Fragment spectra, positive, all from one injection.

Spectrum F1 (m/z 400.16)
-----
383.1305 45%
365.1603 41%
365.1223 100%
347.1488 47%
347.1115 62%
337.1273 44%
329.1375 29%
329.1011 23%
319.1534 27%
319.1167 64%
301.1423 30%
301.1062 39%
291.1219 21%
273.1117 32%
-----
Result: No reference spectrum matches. No confident formula. It comes off at 233 s.

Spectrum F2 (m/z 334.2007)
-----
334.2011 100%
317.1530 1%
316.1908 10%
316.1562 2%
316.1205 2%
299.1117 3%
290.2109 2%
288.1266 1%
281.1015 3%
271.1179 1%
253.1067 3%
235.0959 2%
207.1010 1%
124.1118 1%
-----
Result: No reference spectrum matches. No confident formula. By mass alone: 124.1118 C8H14N+. It comes off at 230 s.

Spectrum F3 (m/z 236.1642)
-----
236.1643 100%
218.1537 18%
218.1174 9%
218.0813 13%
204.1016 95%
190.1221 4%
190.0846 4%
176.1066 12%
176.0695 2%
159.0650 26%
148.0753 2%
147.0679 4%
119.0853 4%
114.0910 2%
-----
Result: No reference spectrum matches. No confident formula. It comes off at 235 s.

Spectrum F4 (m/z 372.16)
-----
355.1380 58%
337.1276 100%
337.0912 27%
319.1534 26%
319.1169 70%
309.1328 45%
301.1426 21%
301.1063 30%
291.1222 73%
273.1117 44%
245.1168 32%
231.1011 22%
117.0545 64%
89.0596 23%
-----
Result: Probably not a sample metabolite as such: calcium adduct ion, CaC12H32N2O6S+. It comes off at 232 s.

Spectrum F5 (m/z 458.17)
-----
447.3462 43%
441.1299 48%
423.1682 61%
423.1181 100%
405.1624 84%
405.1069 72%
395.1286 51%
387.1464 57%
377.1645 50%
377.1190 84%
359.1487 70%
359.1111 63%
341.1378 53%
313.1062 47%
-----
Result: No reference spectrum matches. No confident formula. It comes off at 230 s.

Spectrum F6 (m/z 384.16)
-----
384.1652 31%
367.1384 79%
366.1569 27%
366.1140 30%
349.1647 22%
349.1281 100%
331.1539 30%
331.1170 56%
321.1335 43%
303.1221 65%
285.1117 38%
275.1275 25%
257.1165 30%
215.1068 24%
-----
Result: Likely metal adduct ion. It comes off at 229 s.

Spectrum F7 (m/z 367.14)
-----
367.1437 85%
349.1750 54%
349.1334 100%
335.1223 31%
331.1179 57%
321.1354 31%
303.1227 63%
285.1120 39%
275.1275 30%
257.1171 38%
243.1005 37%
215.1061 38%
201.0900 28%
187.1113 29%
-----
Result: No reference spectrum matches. No confident formula. It comes off at 232 s.

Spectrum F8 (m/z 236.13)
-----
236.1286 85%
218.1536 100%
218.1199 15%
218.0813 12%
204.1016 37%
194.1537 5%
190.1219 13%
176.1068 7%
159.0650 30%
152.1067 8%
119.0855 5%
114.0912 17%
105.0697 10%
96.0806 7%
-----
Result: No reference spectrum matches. No confident formula. By mass alone: 119.0855 C9H11+, 114.0912 C6H12NO+. It comes off at 231 s.
